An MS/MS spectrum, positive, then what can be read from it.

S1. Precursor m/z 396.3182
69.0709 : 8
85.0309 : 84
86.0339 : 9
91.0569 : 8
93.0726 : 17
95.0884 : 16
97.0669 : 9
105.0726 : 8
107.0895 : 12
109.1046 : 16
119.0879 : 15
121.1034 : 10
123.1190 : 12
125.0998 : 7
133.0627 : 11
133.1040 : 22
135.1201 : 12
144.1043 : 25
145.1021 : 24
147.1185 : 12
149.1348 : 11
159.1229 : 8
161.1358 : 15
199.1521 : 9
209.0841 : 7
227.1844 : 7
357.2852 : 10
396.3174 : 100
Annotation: Low-mass fragments fit 149.1348 C11H17+, 144.1043 C7H14NO2+, 123.1190 C9H15+, 121.1034 C9H13+, 97.0669 C6H9O+, 69.0709 C5H9+. No formula scored well. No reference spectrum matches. RT 366 s.

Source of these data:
Sample origin: Mus musculus
Mass spectrometer: maXis
Preparation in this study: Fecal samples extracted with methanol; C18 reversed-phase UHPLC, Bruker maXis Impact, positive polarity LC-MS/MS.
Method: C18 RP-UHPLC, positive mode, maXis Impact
Extract: methanol
Material: feces
Project: SEED Mouse Fecal
